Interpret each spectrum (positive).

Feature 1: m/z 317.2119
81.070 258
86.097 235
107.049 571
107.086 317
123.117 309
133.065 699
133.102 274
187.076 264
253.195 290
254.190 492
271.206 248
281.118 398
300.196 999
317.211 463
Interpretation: Neutral losses: CH2O2 to 271.206, CH2O2 + H2O to 253.195. Low-mass fragments fit 123.117 C9H15+, 107.086 C8H11+, 107.049 C7H7O+, 86.097 C5H12N+, 81.070 C6H9+. Commonly read as 86.097 (leucine or isoleucine immonium), though other structures fit. RT = 2.7 min

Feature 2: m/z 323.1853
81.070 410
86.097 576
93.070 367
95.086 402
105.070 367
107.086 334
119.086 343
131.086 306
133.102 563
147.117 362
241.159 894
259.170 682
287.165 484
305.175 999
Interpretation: Neutral losses: H2O to 305.175, 2 H2O to 287.165, CH2O2 + H2O to 259.170. Low-mass fragments fit 147.117 C11H15+, 131.086 C10H11+, 119.086 C9H11+, 107.086 C8H11+, 105.070 C8H9+, 95.086 C7H11+, 93.070 C7H9+, 86.097 C5H12N+, 81.070 C6H9+. Commonly read as 86.097 (leucine or isoleucine immonium), though other structures fit. RT = 2.8 min

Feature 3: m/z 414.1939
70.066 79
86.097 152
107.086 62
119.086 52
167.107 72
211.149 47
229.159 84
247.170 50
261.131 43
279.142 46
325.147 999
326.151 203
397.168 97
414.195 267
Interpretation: Low-mass fragments fit 119.086 C9H11+, 107.086 C8H11+, 86.097 C5H12N+, 70.066 C4H8N+. Commonly read as 86.097 (leucine or isoleucine immonium), though other structures fit. Candidate ion formulas, none certain: C20H32NO6S+ (89% of fragment height). RT = 2.9 min

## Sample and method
Organism: Mus musculus
Mass spectrometer: Q-Exactive
Preparation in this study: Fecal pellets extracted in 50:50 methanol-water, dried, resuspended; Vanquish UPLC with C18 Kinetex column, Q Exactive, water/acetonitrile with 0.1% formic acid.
Study design: Fecal metabolomes of atherosclerosis-prone knockout mice on a high-fat diet were followed over time. Mice were exposed to intermittent hypoxia and hypercapnia (a model of sleep apnea) or room air to find gut metabolites predicting exposure.
Material: feces
Dataset: assorted dataset
